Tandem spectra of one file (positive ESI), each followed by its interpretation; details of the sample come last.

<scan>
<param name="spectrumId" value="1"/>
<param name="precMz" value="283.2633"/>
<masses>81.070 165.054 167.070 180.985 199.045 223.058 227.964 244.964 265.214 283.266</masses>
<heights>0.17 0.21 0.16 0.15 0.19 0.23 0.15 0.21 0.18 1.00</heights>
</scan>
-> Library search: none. Formula: undetermined. Low-mass fragments fit 81.070 C6H9+. Retention 1.6 min.

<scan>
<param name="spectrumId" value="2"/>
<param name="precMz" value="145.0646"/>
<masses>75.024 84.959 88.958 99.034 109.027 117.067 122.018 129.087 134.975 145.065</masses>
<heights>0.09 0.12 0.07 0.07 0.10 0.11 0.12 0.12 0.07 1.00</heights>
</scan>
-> Tentative composition C10H9O+. Retention 1.8 min.

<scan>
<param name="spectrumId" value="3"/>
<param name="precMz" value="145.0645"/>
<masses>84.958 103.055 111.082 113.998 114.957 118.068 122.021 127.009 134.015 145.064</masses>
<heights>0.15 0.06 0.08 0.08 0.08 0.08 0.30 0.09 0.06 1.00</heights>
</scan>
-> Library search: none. Formula: undetermined. Mass differences fit C2H2O to 103.055. Low-mass fragments fit 103.055 C8H7+. Retention 3.5 min.

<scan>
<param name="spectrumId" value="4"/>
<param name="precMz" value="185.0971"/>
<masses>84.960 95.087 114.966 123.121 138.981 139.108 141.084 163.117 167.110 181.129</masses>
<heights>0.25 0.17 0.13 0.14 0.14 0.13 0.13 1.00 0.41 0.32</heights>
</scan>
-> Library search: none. Formula: undetermined. Retention 3.7 min.

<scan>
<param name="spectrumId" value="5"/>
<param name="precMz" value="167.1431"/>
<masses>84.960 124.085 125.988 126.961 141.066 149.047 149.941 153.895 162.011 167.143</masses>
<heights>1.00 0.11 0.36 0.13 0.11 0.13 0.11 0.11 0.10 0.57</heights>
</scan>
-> Tentative composition C11H19O+. May be an in-source fragment. Much of the strong signal is not assigned to this ion. Retention 4.5 min.

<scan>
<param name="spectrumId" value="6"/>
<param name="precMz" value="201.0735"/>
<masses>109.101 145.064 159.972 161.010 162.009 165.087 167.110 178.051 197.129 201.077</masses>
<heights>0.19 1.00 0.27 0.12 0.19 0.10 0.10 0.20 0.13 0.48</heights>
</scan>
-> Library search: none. Formula: undetermined. Retention 5.1 min.

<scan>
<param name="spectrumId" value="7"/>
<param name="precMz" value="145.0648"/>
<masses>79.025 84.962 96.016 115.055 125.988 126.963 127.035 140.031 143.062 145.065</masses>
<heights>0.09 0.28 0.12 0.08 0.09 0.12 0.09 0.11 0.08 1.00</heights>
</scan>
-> Tentative composition C10H9O+. Retention 5.4 min.

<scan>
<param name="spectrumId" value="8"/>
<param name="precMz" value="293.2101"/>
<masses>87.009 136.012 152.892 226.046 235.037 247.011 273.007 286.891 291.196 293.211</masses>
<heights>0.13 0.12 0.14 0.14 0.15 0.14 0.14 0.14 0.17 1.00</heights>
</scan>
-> Tentative composition C18H29O3+. The call may need more than this one scan. Retention 5.8 min.

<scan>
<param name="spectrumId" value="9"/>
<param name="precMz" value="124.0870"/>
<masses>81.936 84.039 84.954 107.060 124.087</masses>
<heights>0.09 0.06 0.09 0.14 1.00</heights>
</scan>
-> Likely formula C6H9N3 ([M+H]+, ion C6H10N3+). Retention 5.9 min.

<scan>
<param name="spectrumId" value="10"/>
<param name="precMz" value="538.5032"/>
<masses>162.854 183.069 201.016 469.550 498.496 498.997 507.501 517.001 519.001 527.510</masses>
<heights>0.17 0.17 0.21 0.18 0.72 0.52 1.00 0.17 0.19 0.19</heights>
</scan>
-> Reads as inorganic or metal-containing ion. Retention 5.9 min.

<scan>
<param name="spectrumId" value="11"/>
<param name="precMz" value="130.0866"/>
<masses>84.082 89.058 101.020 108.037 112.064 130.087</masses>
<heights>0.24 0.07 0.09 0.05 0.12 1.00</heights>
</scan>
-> Tentative composition C6H12NO2+. Retention 6.6 min.

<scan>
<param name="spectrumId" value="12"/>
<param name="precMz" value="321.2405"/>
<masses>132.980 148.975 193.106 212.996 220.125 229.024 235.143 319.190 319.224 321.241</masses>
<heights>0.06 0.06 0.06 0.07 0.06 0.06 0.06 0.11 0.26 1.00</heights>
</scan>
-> Tentative composition C20H33O3+. A better scan would help confirm this. Retention 7.0 min.

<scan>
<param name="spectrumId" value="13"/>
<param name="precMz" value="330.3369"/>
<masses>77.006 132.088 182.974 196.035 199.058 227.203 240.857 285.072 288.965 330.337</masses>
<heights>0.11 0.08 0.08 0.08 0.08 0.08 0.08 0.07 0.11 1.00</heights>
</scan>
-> Tentative composition C20H44NO2+. Retention 7.2 min.

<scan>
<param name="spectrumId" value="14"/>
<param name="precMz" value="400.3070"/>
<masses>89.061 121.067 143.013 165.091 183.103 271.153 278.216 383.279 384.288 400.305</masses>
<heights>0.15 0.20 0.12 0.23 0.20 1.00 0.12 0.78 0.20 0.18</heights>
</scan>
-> Tentative composition C22H42NO5+. The call may need more than this one scan. Retention 7.6 min.
Fragment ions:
- 165.091 C10H13O2+
- 271.153 C14H23O5+
- 383.279 C22H39O5+ loss of NH3
- 400.305 C22H42NO5+ (precursor)
Ranked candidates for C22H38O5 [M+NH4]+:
- Triton X-45(n=4), CC(C)(C)CC(C)(C)c1ccc(OCCOCCOCCOCCO)cc1 (0.35)
- other (0.65)

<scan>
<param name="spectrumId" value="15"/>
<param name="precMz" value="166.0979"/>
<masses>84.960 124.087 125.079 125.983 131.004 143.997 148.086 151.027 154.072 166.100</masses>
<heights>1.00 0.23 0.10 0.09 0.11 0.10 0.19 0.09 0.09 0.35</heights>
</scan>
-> Tentative composition C8H12N3O+. The call may need more than this one scan. Much of the strong signal is not assigned to this ion. Retention 8.0 min.

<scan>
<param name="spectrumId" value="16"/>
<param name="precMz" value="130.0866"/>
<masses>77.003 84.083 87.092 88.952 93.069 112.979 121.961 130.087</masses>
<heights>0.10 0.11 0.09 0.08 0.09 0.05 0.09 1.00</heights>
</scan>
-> Tentative composition C6H12NO2+. Retention 8.6 min.

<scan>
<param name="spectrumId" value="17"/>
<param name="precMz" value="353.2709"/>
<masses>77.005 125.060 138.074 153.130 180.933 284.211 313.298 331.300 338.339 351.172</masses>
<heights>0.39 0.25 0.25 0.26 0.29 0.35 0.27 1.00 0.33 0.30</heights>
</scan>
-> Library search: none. Formula: undetermined. Low-mass fragments fit 125.060 C7H9O2+. Retention 9.4 min.

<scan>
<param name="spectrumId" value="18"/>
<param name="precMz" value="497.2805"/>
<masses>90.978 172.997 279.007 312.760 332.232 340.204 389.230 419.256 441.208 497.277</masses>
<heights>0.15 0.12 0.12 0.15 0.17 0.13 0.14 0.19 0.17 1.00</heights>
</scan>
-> Tentative composition C28H43NaO4P+. This ion alone may not settle the call. Retention 9.7 min.

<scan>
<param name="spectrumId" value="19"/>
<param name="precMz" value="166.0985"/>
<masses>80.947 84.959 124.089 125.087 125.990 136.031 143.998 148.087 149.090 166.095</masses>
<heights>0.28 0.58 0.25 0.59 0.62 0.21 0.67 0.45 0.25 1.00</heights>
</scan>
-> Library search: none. Formula: undetermined. Mass differences fit H2O to 148.087. Retention 9.8 min.

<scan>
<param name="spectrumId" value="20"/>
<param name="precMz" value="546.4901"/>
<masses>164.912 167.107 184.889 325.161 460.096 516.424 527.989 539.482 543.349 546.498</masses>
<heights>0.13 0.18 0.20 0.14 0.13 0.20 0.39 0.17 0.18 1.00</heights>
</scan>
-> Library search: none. Formula: undetermined. Low-mass fragments fit 167.107 C10H15O2+. Retention 10.2 min.

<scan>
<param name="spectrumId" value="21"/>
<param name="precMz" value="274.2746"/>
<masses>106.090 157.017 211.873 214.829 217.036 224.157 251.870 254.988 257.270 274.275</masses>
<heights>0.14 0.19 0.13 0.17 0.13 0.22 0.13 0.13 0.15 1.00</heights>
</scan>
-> Tentative composition C16H36NO2+. This ion alone may not settle the call. Retention 10.8 min.

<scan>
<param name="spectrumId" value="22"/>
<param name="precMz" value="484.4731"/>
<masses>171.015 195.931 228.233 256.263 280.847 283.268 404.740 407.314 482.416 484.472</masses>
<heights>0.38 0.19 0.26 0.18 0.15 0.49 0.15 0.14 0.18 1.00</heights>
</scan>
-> Tentative composition C30H62NO3+. Much of the strong signal is not assigned to this ion. Retention 10.8 min.

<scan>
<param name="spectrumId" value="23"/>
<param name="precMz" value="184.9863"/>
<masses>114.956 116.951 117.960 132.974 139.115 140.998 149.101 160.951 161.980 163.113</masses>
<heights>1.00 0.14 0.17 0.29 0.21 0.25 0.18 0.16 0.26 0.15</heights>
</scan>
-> Reads as inorganic or metal-containing ion. Retention 11.6 min.

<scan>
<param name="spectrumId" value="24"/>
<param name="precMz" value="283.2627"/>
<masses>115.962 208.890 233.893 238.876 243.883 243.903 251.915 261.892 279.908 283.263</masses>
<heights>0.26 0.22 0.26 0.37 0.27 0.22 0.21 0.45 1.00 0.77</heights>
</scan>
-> Tentative composition C18H35O2+. Much of the strong signal is not assigned to this ion. Retention 11.8 min.

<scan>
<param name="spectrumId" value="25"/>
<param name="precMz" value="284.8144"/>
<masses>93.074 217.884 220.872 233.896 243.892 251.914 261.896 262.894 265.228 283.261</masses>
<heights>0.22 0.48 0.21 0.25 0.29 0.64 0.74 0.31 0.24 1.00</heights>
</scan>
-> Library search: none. Formula: undetermined. Retention 12.0 min.

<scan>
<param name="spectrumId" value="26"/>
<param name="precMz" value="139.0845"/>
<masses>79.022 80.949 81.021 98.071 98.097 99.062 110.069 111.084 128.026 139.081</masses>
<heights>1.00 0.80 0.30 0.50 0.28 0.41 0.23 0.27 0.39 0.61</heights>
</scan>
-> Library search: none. Formula: undetermined. Low-mass fragments fit 98.071 C4H8N3+. Retention 12.9 min.

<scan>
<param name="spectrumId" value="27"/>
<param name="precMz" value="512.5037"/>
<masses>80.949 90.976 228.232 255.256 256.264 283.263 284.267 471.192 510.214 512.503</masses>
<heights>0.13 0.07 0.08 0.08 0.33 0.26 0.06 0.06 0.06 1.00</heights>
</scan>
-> Ion formula C32H66NO3+; adduct and structure open. Retention 13.1 min.

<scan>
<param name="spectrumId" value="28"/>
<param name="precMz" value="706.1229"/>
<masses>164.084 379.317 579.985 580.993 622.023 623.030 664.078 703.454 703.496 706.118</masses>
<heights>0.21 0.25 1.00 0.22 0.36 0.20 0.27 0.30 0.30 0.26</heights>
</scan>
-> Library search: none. Formula: undetermined. Mass differences fit C3H6 to 664.078. Retention 13.1 min.

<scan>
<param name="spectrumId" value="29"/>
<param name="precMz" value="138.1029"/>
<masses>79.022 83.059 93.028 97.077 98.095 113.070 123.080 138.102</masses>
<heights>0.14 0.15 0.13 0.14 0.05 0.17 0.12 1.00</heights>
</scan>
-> Tentative composition C7H12N3+. May be an in-source fragment. Retention 13.4 min.

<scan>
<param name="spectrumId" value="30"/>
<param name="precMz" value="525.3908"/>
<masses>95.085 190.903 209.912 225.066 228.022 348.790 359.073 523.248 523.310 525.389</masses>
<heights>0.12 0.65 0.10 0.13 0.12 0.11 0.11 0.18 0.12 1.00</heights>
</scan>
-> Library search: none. Formula: undetermined. Low-mass fragments fit 95.085 C7H11+. Retention 13.6 min.

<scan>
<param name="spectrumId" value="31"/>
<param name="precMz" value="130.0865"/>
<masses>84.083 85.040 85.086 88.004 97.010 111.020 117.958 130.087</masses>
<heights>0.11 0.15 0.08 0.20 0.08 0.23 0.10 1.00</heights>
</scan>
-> Ion formula C6H12NO2+; adduct and structure open. Retention 13.7 min.

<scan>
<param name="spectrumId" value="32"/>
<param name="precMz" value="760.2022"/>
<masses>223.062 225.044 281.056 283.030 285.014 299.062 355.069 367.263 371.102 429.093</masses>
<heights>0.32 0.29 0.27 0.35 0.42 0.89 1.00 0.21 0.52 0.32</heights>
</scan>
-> Reads as siloxane background ion. A better scan would help confirm this. Retention 13.7 min.

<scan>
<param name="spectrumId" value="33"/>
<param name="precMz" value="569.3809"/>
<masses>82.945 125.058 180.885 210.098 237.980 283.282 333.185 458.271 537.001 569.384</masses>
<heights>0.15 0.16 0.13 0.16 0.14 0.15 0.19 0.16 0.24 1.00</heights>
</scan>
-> Tentative composition C33H54NaO6+. This ion alone may not settle the call. Much of the strong signal is not assigned to this ion. Retention 13.7 min.

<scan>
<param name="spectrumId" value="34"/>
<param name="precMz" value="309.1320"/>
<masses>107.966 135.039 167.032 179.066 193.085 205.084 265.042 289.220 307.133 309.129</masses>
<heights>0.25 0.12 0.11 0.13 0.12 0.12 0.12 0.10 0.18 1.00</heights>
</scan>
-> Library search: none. Formula: undetermined. Retention 13.8 min.

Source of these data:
Acquired on: maXis 4G
Study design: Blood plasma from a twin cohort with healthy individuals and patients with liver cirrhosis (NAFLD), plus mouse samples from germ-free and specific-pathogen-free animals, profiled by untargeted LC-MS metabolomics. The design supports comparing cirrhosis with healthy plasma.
Sample metadata: run type: blank
Title: Nobel twin study blood plasma
Keywords: blood, serum, twins, NAFLD, Cirrhosis
